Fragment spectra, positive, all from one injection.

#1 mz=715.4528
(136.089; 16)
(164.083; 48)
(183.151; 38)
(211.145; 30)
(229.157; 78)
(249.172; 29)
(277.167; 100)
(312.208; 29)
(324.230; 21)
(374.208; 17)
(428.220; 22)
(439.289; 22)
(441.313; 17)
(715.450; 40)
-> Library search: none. No confident formula. RT 313 s.

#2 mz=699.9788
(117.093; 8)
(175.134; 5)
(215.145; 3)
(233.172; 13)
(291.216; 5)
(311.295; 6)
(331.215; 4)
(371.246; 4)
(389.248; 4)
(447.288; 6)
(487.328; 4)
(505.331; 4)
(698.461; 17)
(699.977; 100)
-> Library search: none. No confident formula. By mass alone: 117.093 C6H13O2+. RT 533 s.

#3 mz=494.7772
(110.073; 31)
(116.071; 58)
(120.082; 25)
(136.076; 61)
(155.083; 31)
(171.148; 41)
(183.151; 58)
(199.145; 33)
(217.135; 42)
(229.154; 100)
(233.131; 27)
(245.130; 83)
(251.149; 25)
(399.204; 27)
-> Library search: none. No confident formula. By mass alone: 116.071 C5H10NO2+. RT 314 s.

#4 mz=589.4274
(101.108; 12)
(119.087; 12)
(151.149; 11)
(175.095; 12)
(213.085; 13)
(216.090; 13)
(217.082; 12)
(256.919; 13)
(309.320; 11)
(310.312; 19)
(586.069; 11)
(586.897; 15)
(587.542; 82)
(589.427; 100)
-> Best ion formula, uncertain: C30H62NaO9+. Another ion of the same compound would help confirm this. RT 504 s.

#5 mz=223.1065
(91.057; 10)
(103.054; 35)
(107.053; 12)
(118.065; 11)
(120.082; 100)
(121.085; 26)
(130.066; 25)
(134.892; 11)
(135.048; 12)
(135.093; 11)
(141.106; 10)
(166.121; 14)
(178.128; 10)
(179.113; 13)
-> Likely formula C11H14N2O3 ([M+H]+, ion C11H15N2O3+). This scan alone may not settle the call. Estimated probability 0.82. RT 46 s.
Fragment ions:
- 103.054: C8H7+ (C3H8N2O3 lost)
- 118.065: C8H8N+ (C3H7NO3 lost)
- 120.082: C8H10N+ (C3H5NO3 lost)
- 130.066: C9H8N+ (C2H7NO3 lost)
- 135.093: C8H11N2+ (C3H4O3 lost)
Ranked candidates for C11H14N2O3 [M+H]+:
- 0.06 2-acetamido-N-hydroxy-3-phenylpropanamide, CC(=O)NC(Cc1ccccc1)C(=O)NO
- 0.06 2-(methylcarbamoylamino)-3-phenylpropanoic acid, CNC(=O)NC(Cc1ccccc1)C(=O)O
- 0.03 Glycyl-phenylalanine, NCC(=O)NC(Cc1ccccc1)C(=O)O
- 0.85 not listed

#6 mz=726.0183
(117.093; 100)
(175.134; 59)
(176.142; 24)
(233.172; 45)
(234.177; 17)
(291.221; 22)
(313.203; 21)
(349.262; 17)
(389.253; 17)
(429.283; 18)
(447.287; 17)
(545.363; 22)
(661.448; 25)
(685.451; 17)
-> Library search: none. No confident formula. By mass alone: 117.093 C6H13O2+. RT 538 s.

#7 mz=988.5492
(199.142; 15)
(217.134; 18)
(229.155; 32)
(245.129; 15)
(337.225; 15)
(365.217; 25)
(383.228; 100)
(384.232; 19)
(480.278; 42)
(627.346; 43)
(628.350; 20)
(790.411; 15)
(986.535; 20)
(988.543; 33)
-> Best ion formula, uncertain: C51H72N9O11+. What was isolated is the M+2 isotope of that ion. Estimated probability 0.52. RT 315 s.

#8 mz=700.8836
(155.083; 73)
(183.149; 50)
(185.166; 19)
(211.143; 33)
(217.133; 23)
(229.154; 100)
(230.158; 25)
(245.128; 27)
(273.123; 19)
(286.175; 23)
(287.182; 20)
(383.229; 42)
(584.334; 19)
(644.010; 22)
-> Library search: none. No confident formula. RT 351 s.

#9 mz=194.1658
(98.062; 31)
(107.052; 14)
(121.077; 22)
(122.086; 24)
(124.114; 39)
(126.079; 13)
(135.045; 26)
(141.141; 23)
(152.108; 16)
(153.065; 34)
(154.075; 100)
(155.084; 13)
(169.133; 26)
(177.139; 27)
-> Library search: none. No confident formula. Losses from the precursor: NH3 to 177.139. By mass alone: 141.141 C8H17N2+, 124.114 C8H14N+. RT 91 s.

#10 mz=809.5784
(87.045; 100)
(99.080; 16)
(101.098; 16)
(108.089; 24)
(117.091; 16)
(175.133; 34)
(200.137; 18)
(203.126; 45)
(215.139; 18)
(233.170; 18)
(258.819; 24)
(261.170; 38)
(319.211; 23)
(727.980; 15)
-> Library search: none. No confident formula. By mass alone: 101.098 C6H13O+, 87.045 C4H7O2+. RT 574 s.

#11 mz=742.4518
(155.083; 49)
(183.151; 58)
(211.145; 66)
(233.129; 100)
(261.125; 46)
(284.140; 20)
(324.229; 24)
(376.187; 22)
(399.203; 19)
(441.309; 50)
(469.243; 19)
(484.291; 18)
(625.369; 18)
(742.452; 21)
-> [M+H]+ of C38H59N7O8; a weak lead is CCC(C)C(NC(=O)C(NC(=O)C1CCCN1C(=O)C(Cc1ccccc1)NC(=O)C1CCCN1C(=O)CN)C(C)CC)C(=O)NC(C(=O)O)C(C)C or something close to it. Estimated probability 0.52. RT 323 s.
Fragment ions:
- 155.083: C7H11N2O2+
- 183.151: C10H19N2O+
- 211.145: C11H19N2O2+
- 233.129: C13H17N2O2+
- 261.125: C14H17N2O3+
- 284.140: C16H18N3O2+
- 742.452: C38H60N7O8+ precursor
Ranked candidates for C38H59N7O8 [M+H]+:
- 0.29 CCC(C)C(NC(=O)C(NC(=O)C1CCCN1C(=O)C(Cc1ccccc1)NC(=O)C1CCCN1C(=O)CN)C(C)CC)C(=O)NC(C(=O)O)C(C)C
- 0.22 CCC(C)C(NC(=O)C1CCCN1C(=O)C(Cc1ccccc1)NC(=O)C1CCCN1C(=O)CN)C(=O)NC(CC(C)C)C(=O)NC(C(=O)O)C(C)C
- 0.49 not listed

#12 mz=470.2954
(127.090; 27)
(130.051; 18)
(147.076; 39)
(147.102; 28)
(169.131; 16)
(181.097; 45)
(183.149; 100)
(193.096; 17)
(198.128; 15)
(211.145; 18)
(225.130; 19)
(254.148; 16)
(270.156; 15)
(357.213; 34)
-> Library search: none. No confident formula. RT 125 s.

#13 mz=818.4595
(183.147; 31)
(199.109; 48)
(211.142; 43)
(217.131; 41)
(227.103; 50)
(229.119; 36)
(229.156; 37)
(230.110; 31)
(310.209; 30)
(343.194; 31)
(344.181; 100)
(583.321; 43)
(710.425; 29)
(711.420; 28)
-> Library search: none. No confident formula. RT 360 s.

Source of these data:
Acquired on: maxis
Preparation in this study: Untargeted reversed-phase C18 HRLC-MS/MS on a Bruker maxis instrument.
Sample: medium: CA-MHB; run type: medium control
Project: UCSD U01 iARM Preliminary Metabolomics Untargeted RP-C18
